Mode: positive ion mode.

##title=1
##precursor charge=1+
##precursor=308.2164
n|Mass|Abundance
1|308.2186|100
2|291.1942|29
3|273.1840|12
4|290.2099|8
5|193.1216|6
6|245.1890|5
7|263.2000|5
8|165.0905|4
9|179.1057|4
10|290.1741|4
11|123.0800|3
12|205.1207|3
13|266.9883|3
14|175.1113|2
No annotation. Elutes at 333 s.

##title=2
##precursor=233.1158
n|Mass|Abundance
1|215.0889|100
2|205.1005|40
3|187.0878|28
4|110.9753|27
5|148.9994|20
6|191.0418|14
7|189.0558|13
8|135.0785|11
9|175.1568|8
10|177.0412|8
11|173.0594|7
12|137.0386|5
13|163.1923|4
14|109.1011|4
The ion is C14H17O3+. This scan alone may not settle the call. Some main peaks are unassigned, so the spectrum may be mixed. Elutes at 406 s.

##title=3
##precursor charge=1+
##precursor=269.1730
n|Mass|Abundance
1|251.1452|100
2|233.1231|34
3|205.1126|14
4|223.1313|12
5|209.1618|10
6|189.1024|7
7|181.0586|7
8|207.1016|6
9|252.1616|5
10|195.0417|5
The ion is C15H25O4+. This scan alone may not settle the call. Some main peaks are unassigned, so the spectrum may be mixed. Elutes at 295 s.

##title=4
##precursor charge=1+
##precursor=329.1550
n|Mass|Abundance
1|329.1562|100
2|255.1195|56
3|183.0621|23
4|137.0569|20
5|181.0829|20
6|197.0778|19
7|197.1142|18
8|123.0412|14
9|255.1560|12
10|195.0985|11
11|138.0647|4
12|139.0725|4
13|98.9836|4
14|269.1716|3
Tentative formulas, best first: C14H26NaO7+ (100% of fragment height). Mass differences fit C2H2O3 to 255.1560, C5H8O4 to 197.1142. Elutes at 265 s.

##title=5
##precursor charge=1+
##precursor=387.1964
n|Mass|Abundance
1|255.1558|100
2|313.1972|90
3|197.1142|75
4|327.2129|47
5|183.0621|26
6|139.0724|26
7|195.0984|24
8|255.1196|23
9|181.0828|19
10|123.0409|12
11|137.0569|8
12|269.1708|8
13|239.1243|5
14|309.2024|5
Tentative composition C17H32NaO8+. This ion alone may not settle the call. Confidence 0.66. Elutes at 307 s.
Peaks:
123.0409 = C5H8NaO2+
137.0569 = C6H10NaO2+
139.0724 = C6H12NaO2+
181.0828 = C8H14NaO3+
183.0621 = C7H12NaO4+
195.0984 = C9H16NaO3+
197.1142 = C9H18NaO3+
239.1243 = C11H20NaO4+
255.1196 = C11H20NaO5+
255.1558 = C12H24NaO4+
269.1708 = C13H26NaO4+
309.2024 = C16H30NaO4+ loss of CH2O4
313.1972 = C15H30NaO5+ loss of C2H2O3

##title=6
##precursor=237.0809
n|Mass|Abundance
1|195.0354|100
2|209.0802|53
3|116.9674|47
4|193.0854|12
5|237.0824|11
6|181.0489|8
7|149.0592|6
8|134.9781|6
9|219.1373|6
Probably not a sample metabolite as such: calcium adduct ion, CaC8H21O3S+. Confidence 0.72. Elutes at 473 s.

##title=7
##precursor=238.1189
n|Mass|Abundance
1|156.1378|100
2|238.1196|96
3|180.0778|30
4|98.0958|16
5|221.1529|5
Tentative formulas, best first: C9H21NO4P+ (85% of fragment height). Fragments with one fitting formula: 156.1378 C9H18NO+, 98.0958 C6H12N+. Elutes at 274 s.

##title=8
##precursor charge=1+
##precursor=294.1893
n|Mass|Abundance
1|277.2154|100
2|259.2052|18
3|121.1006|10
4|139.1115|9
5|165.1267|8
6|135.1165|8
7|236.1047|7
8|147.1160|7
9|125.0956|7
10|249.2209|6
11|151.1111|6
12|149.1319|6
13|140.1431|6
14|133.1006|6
Tentative composition C13H28NO6+. This ion alone may not settle the call. Elutes at 259 s.

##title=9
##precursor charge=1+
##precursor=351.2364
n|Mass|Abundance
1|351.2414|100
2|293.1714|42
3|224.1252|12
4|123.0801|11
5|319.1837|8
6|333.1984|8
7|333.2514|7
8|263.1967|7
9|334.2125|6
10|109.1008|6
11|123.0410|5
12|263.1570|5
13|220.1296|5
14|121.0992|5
Tentative formulas, best first: C18H31N4O3+ (38% of fragment height). If right, neutral C18H30N4O3, [M+H]+. Under C18H31N4O3+: fragments: 334.2125 C18H28N3O3+, 123.0801 C8H11O+, 109.1008 C8H13+. Elutes at 368 s.

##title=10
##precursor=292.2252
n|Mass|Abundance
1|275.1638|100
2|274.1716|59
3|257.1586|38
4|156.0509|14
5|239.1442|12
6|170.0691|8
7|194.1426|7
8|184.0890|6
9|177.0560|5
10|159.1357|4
Tentative composition C18H30NO2+. Some main peaks are unassigned, so the spectrum may be mixed. Elutes at 412 s.

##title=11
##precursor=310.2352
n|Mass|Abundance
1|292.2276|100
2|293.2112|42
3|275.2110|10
The ion is C18H32NO3+. This scan alone may not settle the call. Elutes at 515 s.

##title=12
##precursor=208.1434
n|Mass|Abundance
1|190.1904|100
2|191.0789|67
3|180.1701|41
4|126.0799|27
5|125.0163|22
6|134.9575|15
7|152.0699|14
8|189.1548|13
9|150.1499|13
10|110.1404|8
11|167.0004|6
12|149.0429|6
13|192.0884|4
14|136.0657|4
Tentative composition C11H18N3O+. This scan alone may not settle the call. Some main peaks are unassigned, so the spectrum may be mixed. Elutes at 502 s.

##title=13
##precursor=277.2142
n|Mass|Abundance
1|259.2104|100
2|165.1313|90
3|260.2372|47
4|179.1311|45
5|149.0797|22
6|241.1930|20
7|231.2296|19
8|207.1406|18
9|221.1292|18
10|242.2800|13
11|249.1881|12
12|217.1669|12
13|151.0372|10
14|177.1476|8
Tentative composition C18H29O2+. Some main peaks are unassigned, so the spectrum may be mixed. Elutes at 472 s.

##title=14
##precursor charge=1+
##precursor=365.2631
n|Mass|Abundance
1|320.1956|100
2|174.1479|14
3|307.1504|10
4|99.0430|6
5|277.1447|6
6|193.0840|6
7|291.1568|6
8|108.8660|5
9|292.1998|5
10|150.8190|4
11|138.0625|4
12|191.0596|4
Unassigned. Elutes at 303 s.

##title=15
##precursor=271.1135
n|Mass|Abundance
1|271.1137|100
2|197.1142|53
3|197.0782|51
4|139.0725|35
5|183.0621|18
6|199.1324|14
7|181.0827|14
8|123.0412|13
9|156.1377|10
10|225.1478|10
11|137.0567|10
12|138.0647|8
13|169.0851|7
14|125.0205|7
Tentative composition C11H20NaO6+. This spectrum alone may not be enough to confirm it. Confidence 0.61. Elutes at 245 s.
Peaks:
123.0412 = C5H8NaO2+
125.0205 = C4H6NaO3+
137.0567 = C6H10NaO2+
139.0725 = C6H12NaO2+
169.0851 = C9H13O3+
181.0827 = C8H14NaO3+ loss of C3H6O3
183.0621 = C7H12NaO4+ loss of C4H8O2
197.0782 = C8H14NaO4+ loss of C3H6O2
197.1142 = C9H18NaO3+ loss of C2H2O3
271.1137 = precursor

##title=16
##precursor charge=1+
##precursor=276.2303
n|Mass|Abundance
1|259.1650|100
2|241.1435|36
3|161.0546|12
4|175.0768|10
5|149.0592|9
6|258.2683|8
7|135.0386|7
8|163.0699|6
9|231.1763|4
The ion is C18H30NO+. This scan alone may not settle the call. Some main peaks are unassigned, so the spectrum may be mixed. Elutes at 551 s.

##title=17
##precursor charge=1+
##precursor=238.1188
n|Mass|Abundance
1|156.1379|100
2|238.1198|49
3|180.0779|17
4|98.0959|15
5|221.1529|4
Tentative formulas, best first: C9H21NO4P+ (69% of fragment height). Fragments with one fitting formula: 156.1379 C9H18NO+, 98.0959 C6H12N+. Elutes at 337 s.

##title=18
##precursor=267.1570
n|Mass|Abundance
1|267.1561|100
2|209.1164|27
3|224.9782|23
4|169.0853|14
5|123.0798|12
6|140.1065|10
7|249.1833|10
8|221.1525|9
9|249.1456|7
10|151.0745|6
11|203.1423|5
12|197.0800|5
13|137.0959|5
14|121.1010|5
Mass differences fit CH2O2 to 221.1525, CH2O2 + H2O to 203.1423, C6H10O4 to 121.1010. Fragments with one fitting formula: 137.0959 C9H13O+, 123.0798 C8H11O+, 121.1010 C9H13+. Elutes at 316 s.

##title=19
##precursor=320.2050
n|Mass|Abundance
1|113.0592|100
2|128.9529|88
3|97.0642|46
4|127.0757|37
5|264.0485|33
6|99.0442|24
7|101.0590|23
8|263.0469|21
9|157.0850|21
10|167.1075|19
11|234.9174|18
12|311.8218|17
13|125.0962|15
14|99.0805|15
Fragments with one fitting formula: 125.0962 C8H13O+, 113.0592 C6H9O2+, 99.0805 C6H11O+, 99.0442 C5H7O2+. Elutes at 281 s.

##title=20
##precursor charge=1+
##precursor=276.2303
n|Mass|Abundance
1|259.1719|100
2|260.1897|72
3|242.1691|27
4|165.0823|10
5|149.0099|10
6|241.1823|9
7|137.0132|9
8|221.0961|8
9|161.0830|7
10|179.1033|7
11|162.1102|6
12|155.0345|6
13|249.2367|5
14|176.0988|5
The ion is C18H30NO+. This scan alone may not settle the call. Some main peaks are unassigned, so the spectrum may be mixed. Elutes at 540 s.

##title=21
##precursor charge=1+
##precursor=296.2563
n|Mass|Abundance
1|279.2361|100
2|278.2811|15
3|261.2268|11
The ion is C18H34NO2+. This scan alone may not settle the call. Some main peaks are unassigned, so the spectrum may be mixed. Elutes at 531 s.

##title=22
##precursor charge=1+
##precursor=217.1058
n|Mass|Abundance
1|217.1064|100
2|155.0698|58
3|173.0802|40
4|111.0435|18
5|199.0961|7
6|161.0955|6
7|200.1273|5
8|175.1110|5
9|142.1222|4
Tentative composition C10H17O5+. This spectrum alone may not be enough to confirm it. Confidence 0.67. Elutes at 278 s.
Possible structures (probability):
Lactone G (AA-DEG), O=C1CCCCC(=O)OCCOCCO1 as [M+H]+ (0.27)
bis(2-hydroxyethyl) hexanedioate, O=C(CCCCC(=O)OCCO)OCCO as [M+H-H2O]+ (0.11)
other (0.62)
Peaks:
111.0435 = C6H7O2+
155.0698 = C8H11O3+ loss of C2H6O2
173.0802 = C8H13O4+ loss of C2H4O
199.0961 = C10H15O4+ loss of H2O
217.1064 = precursor

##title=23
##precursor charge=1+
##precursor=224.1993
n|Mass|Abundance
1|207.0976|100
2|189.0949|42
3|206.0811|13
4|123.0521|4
The ion is C14H26NO+. This scan alone may not settle the call. Some main peaks are unassigned, so the spectrum may be mixed. Elutes at 382 s.

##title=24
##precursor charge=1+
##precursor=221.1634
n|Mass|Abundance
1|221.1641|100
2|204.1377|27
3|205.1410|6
Tentative composition C13H21N2O+. This scan alone may not settle the call. Confidence 0.75. Elutes at 304 s.
Peaks:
204.1377 = C13H18NO+ loss of NH3
221.1641 = precursor

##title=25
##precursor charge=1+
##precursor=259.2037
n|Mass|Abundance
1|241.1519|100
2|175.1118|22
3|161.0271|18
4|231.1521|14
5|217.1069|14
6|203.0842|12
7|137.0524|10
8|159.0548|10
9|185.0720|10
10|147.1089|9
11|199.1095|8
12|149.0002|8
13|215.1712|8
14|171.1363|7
The ion is C18H27O+. This scan alone may not settle the call. Some main peaks are unassigned, so the spectrum may be mixed. Elutes at 532 s.

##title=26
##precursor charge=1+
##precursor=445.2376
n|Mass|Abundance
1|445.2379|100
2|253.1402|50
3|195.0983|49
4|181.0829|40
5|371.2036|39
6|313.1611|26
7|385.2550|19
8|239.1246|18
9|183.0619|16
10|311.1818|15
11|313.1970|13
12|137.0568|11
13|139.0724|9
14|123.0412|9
Tentative composition C20H38NaO9+. Confidence 0.69. Elutes at 272 s.
Peaks:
123.0412 = C5H8NaO2+
137.0568 = C6H10NaO2+
139.0724 = C6H12NaO2+
181.0829 = C8H14NaO3+
183.0619 = C7H12NaO4+
195.0983 = C9H16NaO3+
239.1246 = C11H20NaO4+
253.1402 = C12H22NaO4+
311.1818 = C15H28NaO5+
313.1611 = C14H26NaO6+
313.1970 = C15H30NaO5+
445.2379 = precursor

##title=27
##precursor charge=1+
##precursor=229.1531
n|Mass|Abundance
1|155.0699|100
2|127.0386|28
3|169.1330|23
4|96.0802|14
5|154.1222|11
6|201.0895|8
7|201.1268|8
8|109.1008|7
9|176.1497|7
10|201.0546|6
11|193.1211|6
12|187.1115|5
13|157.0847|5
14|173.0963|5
The ion is C11H21N2O3+. This scan alone may not settle the call. Confidence 0.91. Elutes at 312 s.
Peaks:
96.0802 = C6H10N+
109.1008 = C8H13+
127.0386 = C6H7O3+
154.1222 = C9H16NO+ loss of C2H5NO2
155.0699 = C8H11O3+ loss of C3H10N2
157.0847 = C8H13O3+ loss of C3H8N2
169.1330 = C9H17N2O+ loss of C2H4O2

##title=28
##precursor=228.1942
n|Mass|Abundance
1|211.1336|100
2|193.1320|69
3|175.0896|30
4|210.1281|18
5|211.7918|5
Tentative composition C13H26NO2+. This scan alone may not settle the call. Some main peaks are unassigned, so the spectrum may be mixed. Elutes at 336 s.

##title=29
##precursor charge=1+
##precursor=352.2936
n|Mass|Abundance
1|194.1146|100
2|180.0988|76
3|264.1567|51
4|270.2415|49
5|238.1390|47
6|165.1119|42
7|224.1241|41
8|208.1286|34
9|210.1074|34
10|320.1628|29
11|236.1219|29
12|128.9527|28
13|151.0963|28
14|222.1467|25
Tentative composition C20H38N3O2+. This scan alone may not settle the call. Elutes at 528 s.

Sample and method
Source: Homo sapiens
Mass spectrometer: LTQ Orbitrap Velos
Time: 24 hours
Method: lipidomics, positive mode
Material: Calu-3 2B4 cells
Treatment: icMERS-CoV infection
Data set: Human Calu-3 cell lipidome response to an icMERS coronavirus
